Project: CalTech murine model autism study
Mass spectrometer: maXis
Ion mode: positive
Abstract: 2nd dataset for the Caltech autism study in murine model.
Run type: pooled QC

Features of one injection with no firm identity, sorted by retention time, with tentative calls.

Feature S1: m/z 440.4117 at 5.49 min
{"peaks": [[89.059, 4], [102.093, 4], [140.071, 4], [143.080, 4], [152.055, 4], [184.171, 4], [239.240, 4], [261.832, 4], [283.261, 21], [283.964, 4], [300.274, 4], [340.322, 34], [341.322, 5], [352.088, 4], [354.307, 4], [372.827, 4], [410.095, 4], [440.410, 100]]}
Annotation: Best ion formula, uncertain: C27H54NO3+. A better scan would help confirm this.

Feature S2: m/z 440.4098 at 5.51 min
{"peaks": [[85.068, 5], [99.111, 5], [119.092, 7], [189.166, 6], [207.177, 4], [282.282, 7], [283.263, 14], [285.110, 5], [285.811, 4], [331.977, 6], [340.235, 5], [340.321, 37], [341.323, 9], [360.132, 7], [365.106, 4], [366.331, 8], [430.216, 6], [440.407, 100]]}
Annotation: Best ion formula, uncertain: C27H54NO3+.

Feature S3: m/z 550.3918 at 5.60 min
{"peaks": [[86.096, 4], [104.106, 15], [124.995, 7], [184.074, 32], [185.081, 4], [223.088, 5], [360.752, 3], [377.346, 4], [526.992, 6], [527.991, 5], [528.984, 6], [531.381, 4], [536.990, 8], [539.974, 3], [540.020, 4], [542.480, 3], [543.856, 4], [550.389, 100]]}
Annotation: Small ions: 104.106 C5H14NO+, 86.096 C5H12N+. Possible markers: 104.106 (choline).

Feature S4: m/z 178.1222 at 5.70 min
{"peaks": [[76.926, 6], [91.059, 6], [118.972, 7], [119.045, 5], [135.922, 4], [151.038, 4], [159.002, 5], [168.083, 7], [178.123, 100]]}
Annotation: Best ion formula, uncertain: C11H16NO+. A better scan would help confirm this.

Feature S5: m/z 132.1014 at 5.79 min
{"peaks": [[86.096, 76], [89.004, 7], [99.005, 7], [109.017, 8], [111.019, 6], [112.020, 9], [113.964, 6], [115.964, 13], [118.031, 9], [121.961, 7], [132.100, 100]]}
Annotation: Ion C6H14NO2+, likely [M+H]+ of C6H13NO2; structure open. Likely class: Carboxylic acids and derivatives. A better scan would help confirm this.
Peaks:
86.096 = C5H12N+ (CH2O2 lost)
132.100 = C6H14NO2+ precursor
Possible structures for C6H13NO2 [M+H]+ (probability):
Leucine, CC(C)CC(N)C(=O)O, p=16%
Isoleucine, CCC(C)C(N)C(=O)O, p=7%
other, p=77%

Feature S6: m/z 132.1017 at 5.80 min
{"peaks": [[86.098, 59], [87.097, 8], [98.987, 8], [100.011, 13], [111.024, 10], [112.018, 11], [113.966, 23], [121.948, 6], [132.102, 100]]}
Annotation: Composition C6H14NO2+; not identified further. A better scan would help confirm this.

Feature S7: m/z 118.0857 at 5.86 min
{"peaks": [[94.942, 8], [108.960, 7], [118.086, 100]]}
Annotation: Best ion formula, uncertain: C5H12NO2+. A better scan would help confirm this.

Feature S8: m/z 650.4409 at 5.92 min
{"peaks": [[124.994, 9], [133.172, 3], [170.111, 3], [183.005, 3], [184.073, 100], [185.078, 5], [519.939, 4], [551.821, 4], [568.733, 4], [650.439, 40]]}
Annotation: A weak lead: PC 25:1;O, C33H64NO9P, [M+H]+. A better scan would help confirm this.
Peaks:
184.073 = C5H15NO4P+
650.439 = C33H65NO9P+ precursor

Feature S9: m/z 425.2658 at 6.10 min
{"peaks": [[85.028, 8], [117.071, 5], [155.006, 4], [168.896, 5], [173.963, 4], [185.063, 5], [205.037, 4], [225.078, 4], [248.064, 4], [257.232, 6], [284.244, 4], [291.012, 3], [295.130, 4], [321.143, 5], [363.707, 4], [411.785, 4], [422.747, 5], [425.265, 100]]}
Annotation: Best ion formula, uncertain: C27H37O4+. A better scan would help confirm this.

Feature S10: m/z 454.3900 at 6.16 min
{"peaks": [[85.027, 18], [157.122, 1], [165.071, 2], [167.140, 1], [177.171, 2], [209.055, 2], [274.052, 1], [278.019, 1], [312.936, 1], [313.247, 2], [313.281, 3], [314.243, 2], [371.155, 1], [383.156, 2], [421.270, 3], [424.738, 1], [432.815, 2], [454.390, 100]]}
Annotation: Best ion formula, uncertain: C27H52NO4+.

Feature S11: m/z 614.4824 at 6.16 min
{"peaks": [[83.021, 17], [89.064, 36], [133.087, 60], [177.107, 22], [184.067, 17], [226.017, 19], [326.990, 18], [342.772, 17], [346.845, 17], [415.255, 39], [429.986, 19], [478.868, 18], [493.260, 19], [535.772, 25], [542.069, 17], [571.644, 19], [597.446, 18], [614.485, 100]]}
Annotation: Best ion formula, uncertain: C31H68NO10+. Much of the strong signal is not assigned to this ion.

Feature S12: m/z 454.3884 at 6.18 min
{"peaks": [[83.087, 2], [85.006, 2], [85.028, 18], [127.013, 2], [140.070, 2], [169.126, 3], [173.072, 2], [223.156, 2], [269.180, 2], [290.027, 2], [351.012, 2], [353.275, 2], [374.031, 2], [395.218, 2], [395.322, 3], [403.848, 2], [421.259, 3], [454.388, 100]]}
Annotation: Best ion formula, uncertain: C27H52NO4+. Likely class: Fatty Acyls.
Peaks:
85.028 = C4H5O2+
140.070 = C7H10NO2+
454.388 = C27H52NO4+ precursor

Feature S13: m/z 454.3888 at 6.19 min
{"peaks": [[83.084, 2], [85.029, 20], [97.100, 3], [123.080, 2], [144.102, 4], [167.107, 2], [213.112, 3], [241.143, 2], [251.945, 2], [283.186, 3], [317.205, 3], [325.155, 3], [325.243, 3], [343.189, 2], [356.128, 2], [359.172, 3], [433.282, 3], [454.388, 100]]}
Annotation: Best ion formula, uncertain: C27H52NO4+.

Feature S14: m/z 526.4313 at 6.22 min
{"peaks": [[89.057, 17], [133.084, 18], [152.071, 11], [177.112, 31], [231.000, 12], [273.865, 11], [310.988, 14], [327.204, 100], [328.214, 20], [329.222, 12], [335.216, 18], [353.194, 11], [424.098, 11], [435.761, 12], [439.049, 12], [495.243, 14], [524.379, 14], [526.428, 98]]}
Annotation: Best ion formula, uncertain: C27H60NO8+. The call may need more than this one scan.

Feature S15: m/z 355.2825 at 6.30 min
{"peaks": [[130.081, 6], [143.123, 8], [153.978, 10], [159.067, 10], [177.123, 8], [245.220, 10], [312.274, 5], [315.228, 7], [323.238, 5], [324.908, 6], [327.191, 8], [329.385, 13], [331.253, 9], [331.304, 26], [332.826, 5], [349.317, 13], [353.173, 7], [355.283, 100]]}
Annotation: Best ion formula, uncertain: C21H39O4+. A better scan would help confirm this.
